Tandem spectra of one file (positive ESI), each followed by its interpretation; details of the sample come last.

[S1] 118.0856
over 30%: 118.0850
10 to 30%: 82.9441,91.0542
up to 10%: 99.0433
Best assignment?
The ion is C5H12NO2+. This scan alone may not settle the call. Elutes at 0.9 min.

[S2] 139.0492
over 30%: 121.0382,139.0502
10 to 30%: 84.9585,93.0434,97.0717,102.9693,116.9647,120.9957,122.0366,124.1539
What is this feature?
Likely formula C6H6N2O2 ([M+H]+, ion C6H7N2O2+). Elutes at 0.8 min.

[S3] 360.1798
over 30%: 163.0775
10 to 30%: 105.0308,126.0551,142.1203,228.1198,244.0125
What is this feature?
Ion formula probably C20H26NO5+. This scan alone may not settle the call. Some main peaks are unassigned, so the spectrum may be mixed. Elutes at 1.0 min.

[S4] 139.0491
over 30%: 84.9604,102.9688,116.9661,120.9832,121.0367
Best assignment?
Ion formula probably C6H7N2O2+. This scan alone may not settle the call. Some main peaks are unassigned, so the spectrum may be mixed. Elutes at 1.0 min.

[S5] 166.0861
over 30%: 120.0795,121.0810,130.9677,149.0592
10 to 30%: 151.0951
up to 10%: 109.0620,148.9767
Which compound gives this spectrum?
Likely formula C9H11NO2 ([M+H]+, ion C9H12NO2+). Elutes at 1.0 min.

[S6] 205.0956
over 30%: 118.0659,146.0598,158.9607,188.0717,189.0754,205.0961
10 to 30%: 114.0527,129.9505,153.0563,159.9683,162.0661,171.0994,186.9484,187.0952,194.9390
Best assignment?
The ion is C11H13N2O2+. This scan alone may not settle the call. Elutes at 1.0 min.

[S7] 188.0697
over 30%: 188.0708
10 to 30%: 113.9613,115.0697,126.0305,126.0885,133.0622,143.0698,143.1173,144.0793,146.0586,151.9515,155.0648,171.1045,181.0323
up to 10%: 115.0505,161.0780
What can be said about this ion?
The ion is C11H10NO2+. This scan alone may not settle the call. Elutes at 1.1 min.

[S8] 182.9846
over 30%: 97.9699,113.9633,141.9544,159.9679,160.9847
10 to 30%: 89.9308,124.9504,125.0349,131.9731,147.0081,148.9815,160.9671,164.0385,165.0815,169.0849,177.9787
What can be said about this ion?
Likely inorganic or metal-containing ion. (p = 0.80). Elutes at 1.0 min.

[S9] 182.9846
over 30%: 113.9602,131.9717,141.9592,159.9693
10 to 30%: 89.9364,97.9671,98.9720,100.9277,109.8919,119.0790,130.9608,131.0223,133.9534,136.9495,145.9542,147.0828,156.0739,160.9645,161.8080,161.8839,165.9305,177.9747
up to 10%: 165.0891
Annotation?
Likely inorganic or metal-containing ion. This scan alone may not settle the call. (p = 0.78). Elutes at 1.1 min.

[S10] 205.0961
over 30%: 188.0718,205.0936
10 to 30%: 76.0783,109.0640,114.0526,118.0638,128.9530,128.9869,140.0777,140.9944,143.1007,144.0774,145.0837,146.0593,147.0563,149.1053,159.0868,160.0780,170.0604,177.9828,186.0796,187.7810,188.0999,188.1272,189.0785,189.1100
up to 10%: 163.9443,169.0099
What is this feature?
The ion is C11H13N2O2+. Elutes at 1.0 min.

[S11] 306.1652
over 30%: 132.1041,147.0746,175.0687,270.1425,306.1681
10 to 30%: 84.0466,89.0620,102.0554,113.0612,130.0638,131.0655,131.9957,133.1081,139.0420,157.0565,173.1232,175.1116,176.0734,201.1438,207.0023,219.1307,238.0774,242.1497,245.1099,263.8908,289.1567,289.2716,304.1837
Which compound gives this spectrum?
The ion is C12H24N3O6+. This scan alone may not settle the call. Some main peaks are unassigned, so the spectrum may be mixed. Elutes at 0.8 min.

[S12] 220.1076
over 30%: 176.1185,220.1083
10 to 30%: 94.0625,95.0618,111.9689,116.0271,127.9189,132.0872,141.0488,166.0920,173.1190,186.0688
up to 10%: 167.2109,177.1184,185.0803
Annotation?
Ion formula probably C11H14N3O2+. This spectrum alone may not be enough to confirm it. Elutes at 0.9 min.

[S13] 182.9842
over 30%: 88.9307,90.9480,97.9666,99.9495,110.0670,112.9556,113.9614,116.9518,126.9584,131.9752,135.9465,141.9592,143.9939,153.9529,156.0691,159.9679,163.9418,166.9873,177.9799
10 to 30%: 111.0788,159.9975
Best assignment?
Likely inorganic or metal-containing ion. This scan alone may not settle the call. (p = 0.78). Elutes at 0.9 min.

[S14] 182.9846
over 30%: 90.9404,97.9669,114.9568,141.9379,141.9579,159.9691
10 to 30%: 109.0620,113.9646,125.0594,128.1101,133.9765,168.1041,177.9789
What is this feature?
Likely inorganic or metal-containing ion. This scan alone may not settle the call. (p = 0.78). Elutes at 1.0 min.

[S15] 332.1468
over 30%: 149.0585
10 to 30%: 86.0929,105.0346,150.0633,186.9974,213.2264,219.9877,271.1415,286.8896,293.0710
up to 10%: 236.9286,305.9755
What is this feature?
The ion is C18H22NO5+. This scan alone may not settle the call. Elutes at 1.0 min.

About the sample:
Source: Homo sapiens
Mass spectrometer: maXis
Run details: clinical group: healthy; material: skin swab, Arm; treatment: personal products resumed; method: C18 positive ESI, maXis Q-TOF; time: week 8
Project: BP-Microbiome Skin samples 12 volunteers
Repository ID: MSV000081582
